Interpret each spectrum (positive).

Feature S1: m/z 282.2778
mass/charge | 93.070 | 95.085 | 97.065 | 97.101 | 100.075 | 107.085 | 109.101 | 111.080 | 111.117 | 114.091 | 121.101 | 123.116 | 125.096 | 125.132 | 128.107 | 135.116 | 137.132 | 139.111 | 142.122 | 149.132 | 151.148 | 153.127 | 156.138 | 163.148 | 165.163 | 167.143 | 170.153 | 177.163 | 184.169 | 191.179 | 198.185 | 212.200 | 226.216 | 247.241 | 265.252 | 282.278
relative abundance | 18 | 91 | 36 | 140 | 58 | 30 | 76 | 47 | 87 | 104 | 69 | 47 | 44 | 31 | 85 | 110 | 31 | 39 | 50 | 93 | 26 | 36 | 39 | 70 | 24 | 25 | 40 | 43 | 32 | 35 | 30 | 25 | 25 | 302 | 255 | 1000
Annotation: Tentatively the lipid FA 18:1 amide (C18H35NO, [M+H]+). (p = 0.53). RT = 1427 s.
Fragment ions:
93.070 C7H9+
95.085 C7H11+
97.065 C6H9O+
97.101 C7H13+
100.075 C5H10NO+
107.085 C8H11+
109.101 C8H13+
111.080 C7H11O+
111.117 C8H15+
114.091 C6H12NO+
121.101 C9H13+
123.116 C9H15+
125.096 C8H13O+
125.132 C9H17+
128.107 C7H14NO+
135.116 C10H15+
137.132 C10H17+
139.111 C9H15O+
142.122 C8H16NO+
149.132 C11H17+
151.148 C11H19+
153.127 C10H17O+
156.138 C9H18NO+
165.163 C12H21+
167.143 C11H19O+
170.153 C10H20NO+
184.169 C11H22NO+ (C7H14 lost)
198.185 C12H24NO+ (C6H12 lost)
212.200 C13H26NO+ (C5H10 lost)
226.216 C14H28NO+ (C4H8 lost)
247.241 C18H31+ (H2O + NH3 lost)
265.252 C18H33O+ (NH3 lost)
282.278 precursor

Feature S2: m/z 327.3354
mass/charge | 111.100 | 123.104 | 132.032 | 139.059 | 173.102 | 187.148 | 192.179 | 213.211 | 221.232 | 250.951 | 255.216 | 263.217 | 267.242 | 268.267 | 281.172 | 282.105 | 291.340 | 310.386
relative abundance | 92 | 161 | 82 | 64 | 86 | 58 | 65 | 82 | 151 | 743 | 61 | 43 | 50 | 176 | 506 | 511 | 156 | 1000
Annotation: Ion formula C20H43N2O+; adduct and structure open. A better scan would help confirm this. Much of the strong signal is not assigned to this ion. RT = 1438 s

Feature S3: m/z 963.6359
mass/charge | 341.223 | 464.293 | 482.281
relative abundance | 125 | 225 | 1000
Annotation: Tentative composition C46H97N2O14P2+. A better scan would help confirm this. (p = 0.84). RT = 1428 s

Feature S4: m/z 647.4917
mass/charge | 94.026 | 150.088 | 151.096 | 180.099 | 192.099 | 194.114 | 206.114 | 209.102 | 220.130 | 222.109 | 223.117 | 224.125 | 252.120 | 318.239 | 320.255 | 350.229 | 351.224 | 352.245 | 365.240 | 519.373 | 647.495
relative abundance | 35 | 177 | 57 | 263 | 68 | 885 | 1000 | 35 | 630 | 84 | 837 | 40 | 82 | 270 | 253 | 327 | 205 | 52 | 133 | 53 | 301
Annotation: Tentative composition C36H68N2NaO6+. (p = 0.50). RT = 1411 s.
Fragment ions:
150.088 C7H13NNaO+
151.096 C6H15O4+
180.099 C8H15NNaO2+
192.099 C9H15NNaO2+
194.114 C9H17NNaO2+
206.114 C10H17NNaO2+
220.130 C11H19NNaO2+
222.109 C10H17NNaO3+
223.117 C9H19O6+
252.120 C11H19NNaO4+
318.239 C18H33NNaO2+
320.255 C18H35NNaO2+
350.229 C18H33NNaO4+
351.224 C17H32N2NaO4+
352.245 C18H35NNaO4+
365.240 C18H34N2NaO4+
519.373 C28H52N2NaO5+
647.495 precursor

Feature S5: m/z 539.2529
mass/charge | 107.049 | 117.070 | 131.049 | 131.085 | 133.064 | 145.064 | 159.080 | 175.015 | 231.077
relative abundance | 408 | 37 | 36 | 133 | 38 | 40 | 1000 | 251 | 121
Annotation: Fragments with one fitting formula: 131.085 C10H11+, 107.049 C7H7O+. Tentative formulas, best first: C31H40O6P+ 0.39. RT = 1444 s

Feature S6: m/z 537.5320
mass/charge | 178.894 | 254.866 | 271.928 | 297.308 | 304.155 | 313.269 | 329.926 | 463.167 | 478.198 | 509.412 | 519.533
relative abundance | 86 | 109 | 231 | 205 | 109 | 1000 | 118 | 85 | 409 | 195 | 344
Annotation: Likely siloxane background ion. A better scan would help confirm this. (p = 0.93). RT = 1472 s

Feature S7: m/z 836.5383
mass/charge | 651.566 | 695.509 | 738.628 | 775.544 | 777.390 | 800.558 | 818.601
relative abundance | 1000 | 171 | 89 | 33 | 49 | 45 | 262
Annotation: Ion formula C46H79NO10P+; adduct and structure open. A better scan would help confirm this. RT = 1462 s

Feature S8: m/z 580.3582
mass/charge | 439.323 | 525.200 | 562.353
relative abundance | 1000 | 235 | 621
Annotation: Ion formula C28H55NO9P+; adduct and structure open. A better scan would help confirm this. RT = 1425 s

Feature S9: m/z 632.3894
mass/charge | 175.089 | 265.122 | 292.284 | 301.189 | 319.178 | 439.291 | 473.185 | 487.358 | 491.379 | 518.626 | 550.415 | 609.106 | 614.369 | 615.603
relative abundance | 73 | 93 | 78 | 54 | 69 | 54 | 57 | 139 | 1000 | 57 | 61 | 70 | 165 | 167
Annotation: Ion formula C32H59NO9P+; adduct and structure open. A better scan would help confirm this. RT = 1469 s

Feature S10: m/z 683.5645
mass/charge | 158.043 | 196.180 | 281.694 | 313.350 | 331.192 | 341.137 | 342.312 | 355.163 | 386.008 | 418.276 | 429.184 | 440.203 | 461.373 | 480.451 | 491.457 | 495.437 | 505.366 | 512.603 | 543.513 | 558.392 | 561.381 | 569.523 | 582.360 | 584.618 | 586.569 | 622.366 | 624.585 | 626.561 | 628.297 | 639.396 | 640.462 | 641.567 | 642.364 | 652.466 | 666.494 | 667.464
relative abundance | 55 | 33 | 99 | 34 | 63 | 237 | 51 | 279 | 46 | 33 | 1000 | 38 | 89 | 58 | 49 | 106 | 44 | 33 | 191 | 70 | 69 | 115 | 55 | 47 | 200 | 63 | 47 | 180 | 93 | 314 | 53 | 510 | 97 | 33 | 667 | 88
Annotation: Likely siloxane background ion. A better scan would help confirm this. (p = 0.93). RT = 1424 s

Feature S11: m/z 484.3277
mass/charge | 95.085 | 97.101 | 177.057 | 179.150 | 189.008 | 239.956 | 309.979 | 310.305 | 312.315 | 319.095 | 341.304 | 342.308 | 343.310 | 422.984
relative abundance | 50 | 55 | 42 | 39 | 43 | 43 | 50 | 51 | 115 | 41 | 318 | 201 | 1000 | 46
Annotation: Precursor loses C2H8NO4P to 343.310. Fragments with one fitting formula: 97.101 C7H13+. RT = 1428 s

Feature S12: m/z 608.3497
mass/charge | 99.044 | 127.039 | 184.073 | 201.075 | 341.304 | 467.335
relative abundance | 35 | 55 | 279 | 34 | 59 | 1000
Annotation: Tentative composition C29H55NO10P+. (p = 0.53). RT = 1470 s.
Fragment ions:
127.039 C6H7O3+
184.073 C5H15NO4P+
341.304 C21H41O3+
467.335 C27H47O6+

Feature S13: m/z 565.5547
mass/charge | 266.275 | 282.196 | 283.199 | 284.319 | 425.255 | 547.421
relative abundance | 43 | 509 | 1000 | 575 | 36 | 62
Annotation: Tentative composition C36H71N2O2+. What was isolated is the M+2 isotope of that ion. RT = 1443 s

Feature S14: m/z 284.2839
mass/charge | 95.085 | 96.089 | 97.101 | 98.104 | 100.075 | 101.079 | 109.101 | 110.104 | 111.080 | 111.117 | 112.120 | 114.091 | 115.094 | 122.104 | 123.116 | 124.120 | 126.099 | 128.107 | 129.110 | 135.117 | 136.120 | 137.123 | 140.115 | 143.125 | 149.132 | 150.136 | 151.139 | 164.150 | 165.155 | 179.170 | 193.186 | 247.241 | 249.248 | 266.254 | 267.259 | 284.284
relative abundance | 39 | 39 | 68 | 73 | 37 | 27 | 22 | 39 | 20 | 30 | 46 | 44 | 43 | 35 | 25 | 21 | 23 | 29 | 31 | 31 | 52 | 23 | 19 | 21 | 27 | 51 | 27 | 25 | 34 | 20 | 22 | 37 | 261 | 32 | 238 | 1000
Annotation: Precursor loses NH3 to 267.259, H2O + NH3 to 249.248. RT = 1476 s

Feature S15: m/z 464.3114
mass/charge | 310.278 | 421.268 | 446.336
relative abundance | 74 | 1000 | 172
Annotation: Ion formula C23H47NO6P+; adduct and structure open. A better scan would help confirm this. RT = 1432 s

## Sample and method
Organism: Mus musculus
Instrument: LTQ Orbitrap Velos
Sample metadata: time: 6 days; method: LC-MS/MS lipidomics, positive mode, C18 150 mm; treatment: wild-type West Nile virus; strain: C57BL/6J; extract: MPLEx chloroform/methanol, lipid phase; material: brain cortex
Title: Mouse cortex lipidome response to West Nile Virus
